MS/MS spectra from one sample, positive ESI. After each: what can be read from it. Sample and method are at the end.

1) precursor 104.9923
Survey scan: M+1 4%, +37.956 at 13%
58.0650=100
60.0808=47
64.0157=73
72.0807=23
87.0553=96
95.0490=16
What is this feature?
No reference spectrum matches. No formula scored well. Retention 6.3 min. CE 35.

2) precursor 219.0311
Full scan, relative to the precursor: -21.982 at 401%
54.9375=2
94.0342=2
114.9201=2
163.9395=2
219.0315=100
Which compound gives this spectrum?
Reads as inorganic or metal-containing ion. (p = 0.65). Retention 6.3 min. CE 35.

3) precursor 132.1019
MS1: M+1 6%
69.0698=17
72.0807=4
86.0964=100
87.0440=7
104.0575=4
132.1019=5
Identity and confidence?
[M+H]+ of C6H13NO2; a weak lead is Leucine, CC(C)CC(N)C(=O)O or something close to it. Class: Carboxylic acids and derivatives. (p = 0.54). Retention 6.3 min. CE 35.
Peak assignments: 69.0698: C5H9+ loss of CH5NO2; 86.0964: C5H12N+ loss of CH2O2; 87.0440: C4H7O2+ loss of C2H7N; 132.1019: C6H14NO2+ (precursor)
Chance of each structure for C6H13NO2 [M+H]+: Leucine, CC(C)CC(N)C(=O)O (54%); Isoleucine, CCC(C)C(N)C(=O)O (9%); other (37%)

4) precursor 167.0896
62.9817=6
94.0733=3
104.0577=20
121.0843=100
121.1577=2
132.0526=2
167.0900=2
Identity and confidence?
The ion is C9H12NO2+. What was isolated is the M+1 isotope of that ion. The spectrum may be mixed. Retention 6.4 min. CE 35.

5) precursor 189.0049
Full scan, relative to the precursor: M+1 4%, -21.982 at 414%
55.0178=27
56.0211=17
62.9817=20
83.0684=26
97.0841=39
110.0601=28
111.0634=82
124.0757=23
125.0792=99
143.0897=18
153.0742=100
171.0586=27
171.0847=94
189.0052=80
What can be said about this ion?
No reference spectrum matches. No formula scored well. By mass alone: 55.0178 C3H3O+. Retention 6.4 min. CE 35.

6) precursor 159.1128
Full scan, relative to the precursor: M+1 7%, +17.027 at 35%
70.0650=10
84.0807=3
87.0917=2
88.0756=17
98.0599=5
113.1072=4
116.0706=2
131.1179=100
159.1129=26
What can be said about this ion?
[M+H]+ of C7H14N2O2, probably 4-(2-hydroxyethyl)piperazine-1-carbaldehyde, O=CN1CCN(CCO)CC1. Class: Diazinanes. (p = 0.74). Retention 6.4 min. CE 35.
Peak assignments: 70.0650: C4H8N+ loss of C3H7NO2; 88.0756: C4H10NO+ loss of C3H5NO; 98.0599: C5H8NO+ loss of C2H7NO; 113.1072: C6H13N2+ loss of CH2O2; 131.1179: C6H15N2O+ loss of CO; 159.1129: C7H15N2O2+ (precursor)
Chance of each structure for C7H14N2O2 [M+H]+: 4-(2-hydroxyethyl)piperazine-1-carbaldehyde, O=CN1CCN(CCO)CC1 (74%); 1-(2-hydroxyethyl)-3-methylpiperazin-2-one, CC1NCCN(CCO)C1=O (3%); other (23%)

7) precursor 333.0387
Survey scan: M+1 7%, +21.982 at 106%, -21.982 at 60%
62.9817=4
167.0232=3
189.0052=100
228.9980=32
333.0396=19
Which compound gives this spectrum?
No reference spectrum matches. Tentative formulas, best first: C11H13N2O8S+, score 0.58. If right, neutral C11H12N2O8S, [M+H]+. Retention 6.4 min. CE 35.

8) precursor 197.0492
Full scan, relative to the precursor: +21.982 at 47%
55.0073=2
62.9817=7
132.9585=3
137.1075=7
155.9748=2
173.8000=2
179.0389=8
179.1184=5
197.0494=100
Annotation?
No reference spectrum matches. No formula scored well. Mass differences fit H2O to 179.0389. Retention 6.4 min. CE 35.

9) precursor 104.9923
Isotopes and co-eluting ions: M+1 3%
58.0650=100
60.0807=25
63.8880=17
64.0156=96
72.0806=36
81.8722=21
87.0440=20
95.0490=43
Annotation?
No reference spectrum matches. No formula scored well. Retention 6.4 min. CE 35.

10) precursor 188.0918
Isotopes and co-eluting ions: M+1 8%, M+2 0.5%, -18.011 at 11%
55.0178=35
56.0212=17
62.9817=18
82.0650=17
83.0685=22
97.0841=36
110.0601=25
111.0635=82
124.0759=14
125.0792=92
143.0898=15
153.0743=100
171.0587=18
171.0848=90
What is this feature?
Ion formula probably C8H14NO4+. Some main peaks are unassigned, so the spectrum may be mixed. Retention 6.5 min. CE 35.

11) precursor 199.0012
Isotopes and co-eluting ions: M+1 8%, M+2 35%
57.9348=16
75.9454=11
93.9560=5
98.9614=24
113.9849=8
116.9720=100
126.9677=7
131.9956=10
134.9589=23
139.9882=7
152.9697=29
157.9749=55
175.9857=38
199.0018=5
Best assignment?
Reads as inorganic or metal-containing ion. (p = 0.80). Retention 6.5 min. CE 35.

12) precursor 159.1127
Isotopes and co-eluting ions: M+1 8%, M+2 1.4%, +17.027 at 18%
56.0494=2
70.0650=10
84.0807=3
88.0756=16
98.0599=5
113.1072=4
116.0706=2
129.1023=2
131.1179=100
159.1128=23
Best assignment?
[M+H]+ of C7H14N2O2, probably 4-(2-hydroxyethyl)piperazine-1-carbaldehyde, O=CN1CCN(CCO)CC1. Class: Diazinanes. (p = 0.74). Retention 6.5 min. CE 35.
Peak assignments: 70.0650: C4H8N+ loss of C3H7NO2; 88.0756: C4H10NO+ loss of C3H5NO; 98.0599: C5H8NO+ loss of C2H7NO; 113.1072: C6H13N2+ loss of CH2O2; 131.1179: C6H15N2O+ loss of CO; 159.1128: C7H15N2O2+ (precursor)
Chance of each structure for C7H14N2O2 [M+H]+: 4-(2-hydroxyethyl)piperazine-1-carbaldehyde, O=CN1CCN(CCO)CC1 (74%); 1-(2-hydroxyethyl)-3-methylpiperazin-2-one, CC1NCCN(CCO)C1=O (3%); other (23%)

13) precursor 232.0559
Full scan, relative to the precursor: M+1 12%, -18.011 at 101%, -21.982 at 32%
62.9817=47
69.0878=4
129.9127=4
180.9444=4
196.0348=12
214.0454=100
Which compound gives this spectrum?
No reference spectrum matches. No formula scored well. Mass differences fit H2O to 214.0454, 2 H2O to 196.0348. Retention 6.5 min. CE 35.

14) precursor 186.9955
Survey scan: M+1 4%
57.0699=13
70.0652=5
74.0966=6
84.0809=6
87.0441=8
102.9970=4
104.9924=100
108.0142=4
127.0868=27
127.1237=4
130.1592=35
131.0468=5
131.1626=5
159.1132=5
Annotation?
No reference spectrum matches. No formula scored well. Retention 6.5 min. CE 35.

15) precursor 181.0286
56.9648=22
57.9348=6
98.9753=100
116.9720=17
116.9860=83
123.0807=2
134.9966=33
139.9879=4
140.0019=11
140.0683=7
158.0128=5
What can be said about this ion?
Reads as inorganic or metal-containing ion. (p = 0.80). Retention 6.5 min. CE 35.

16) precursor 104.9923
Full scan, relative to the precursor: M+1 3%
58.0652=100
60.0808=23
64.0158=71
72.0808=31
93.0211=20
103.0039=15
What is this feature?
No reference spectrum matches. No formula scored well. Retention 6.5 min. CE 35.

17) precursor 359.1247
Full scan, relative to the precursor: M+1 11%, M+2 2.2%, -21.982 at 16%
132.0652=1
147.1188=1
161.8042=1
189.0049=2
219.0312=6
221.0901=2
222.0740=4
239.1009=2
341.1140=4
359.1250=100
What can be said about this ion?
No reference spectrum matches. No formula scored well. Mass differences fit H2O to 341.1140. By mass alone: 132.0652 C5H10NO3+. Retention 6.5 min. CE 35.

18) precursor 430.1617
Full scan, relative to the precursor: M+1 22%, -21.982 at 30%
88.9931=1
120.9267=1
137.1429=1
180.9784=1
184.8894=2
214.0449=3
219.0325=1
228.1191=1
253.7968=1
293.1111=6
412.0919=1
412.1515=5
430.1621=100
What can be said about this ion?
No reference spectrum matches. Tentative formulas, best first: C16H29N3NaO7S+, score 0.79. If right, neutral C16H29N3O7S, [M+Na]+. If C16H29N3NaO7S+: assigned ions: 412.1515 C16H27N3NaO6S+, 293.1111 C12H18N2NaO5+, 228.1191 C6H18N3O6+, 219.0325 C8H11O5S+, 180.9784 C2H6NaO6S+. Mass differences fit H2O to 412.1515. Retention 6.5 min. CE 35.

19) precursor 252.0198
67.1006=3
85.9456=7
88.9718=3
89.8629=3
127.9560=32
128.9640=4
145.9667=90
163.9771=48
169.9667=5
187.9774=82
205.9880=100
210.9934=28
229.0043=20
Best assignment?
Reads as inorganic or metal-containing ion. (p = 0.80). Retention 6.5 min. CE 35.

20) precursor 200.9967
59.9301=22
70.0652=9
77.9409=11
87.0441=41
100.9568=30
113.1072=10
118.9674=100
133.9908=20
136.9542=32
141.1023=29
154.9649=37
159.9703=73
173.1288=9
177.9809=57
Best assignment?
Reads as inorganic or metal-containing ion. (p = 0.80). Retention 6.5 min. CE 35.

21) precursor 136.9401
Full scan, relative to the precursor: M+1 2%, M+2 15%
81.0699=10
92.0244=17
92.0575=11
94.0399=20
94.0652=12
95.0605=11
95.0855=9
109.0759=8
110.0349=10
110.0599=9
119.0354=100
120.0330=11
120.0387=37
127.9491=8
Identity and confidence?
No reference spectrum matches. No formula scored well. Retention 6.5 min. CE 35.

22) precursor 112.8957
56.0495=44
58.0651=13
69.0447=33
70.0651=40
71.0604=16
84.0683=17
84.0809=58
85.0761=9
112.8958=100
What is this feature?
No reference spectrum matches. No formula scored well. Retention 6.6 min. CE 35.

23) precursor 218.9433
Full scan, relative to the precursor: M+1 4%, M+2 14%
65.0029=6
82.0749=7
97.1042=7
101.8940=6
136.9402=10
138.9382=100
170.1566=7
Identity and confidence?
Probably not a sample metabolite as such: salt cluster ion, C2H6O6PNaK+. A better scan would help confirm this. (p = 0.95). Retention 6.6 min. CE 35.

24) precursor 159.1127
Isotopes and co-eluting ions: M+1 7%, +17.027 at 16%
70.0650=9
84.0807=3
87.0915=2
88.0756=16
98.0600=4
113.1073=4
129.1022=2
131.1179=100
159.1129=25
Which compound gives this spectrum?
[M+H]+ of C7H14N2O2, probably 4-(2-hydroxyethyl)piperazine-1-carbaldehyde, O=CN1CCN(CCO)CC1. Class: Diazinanes. (p = 0.74). Retention 6.6 min. CE 35.
Peak assignments: 70.0650: C4H8N+ loss of C3H7NO2; 88.0756: C4H10NO+ loss of C3H5NO; 98.0600: C5H8NO+ loss of C2H7NO; 131.1179: C6H15N2O+ loss of CO; 159.1129: C7H15N2O2+ (precursor)
Chance of each structure for C7H14N2O2 [M+H]+: 4-(2-hydroxyethyl)piperazine-1-carbaldehyde, O=CN1CCN(CCO)CC1 (74%); 1-(2-hydroxyethyl)-3-methylpiperazin-2-one, CC1NCCN(CCO)C1=O (3%); other (23%)

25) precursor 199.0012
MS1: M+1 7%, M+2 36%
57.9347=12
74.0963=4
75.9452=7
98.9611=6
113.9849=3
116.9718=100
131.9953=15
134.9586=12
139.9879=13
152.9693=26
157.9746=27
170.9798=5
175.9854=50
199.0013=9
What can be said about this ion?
Reads as inorganic or metal-containing ion. (p = 0.80). Retention 6.6 min. CE 35.

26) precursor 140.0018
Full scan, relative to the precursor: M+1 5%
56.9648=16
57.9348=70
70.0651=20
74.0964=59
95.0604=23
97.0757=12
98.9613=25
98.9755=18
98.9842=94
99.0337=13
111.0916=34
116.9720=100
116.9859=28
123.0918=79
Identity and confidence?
Reads as inorganic or metal-containing ion. A better scan would help confirm this. (p = 0.78). Retention 6.7 min. CE 35.

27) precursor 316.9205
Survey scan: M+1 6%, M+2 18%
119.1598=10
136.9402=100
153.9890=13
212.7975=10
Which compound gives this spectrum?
Reads as inorganic or metal-containing ion. (p = 0.65). Retention 6.7 min. CE 35.

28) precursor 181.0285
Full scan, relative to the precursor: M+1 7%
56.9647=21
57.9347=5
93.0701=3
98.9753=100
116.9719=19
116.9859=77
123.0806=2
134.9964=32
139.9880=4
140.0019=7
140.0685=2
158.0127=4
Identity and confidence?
Reads as inorganic or metal-containing ion. (p = 0.80). Retention 6.7 min. CE 35.

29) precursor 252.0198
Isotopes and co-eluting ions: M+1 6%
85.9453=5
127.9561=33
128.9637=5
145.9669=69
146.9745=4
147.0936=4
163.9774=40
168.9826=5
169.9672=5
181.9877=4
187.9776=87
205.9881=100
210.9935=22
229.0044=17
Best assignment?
Reads as inorganic or metal-containing ion. (p = 0.80). Retention 6.7 min. CE 35.

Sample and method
Organism: Homo sapiens
Mass spectrometer: Thermo Orbitrap Fusion Lumos Tribrid
Clinical group: leukemia
Method: HILIC positive mode
Material: pre-infusion CD19 CAR-T cells
Sample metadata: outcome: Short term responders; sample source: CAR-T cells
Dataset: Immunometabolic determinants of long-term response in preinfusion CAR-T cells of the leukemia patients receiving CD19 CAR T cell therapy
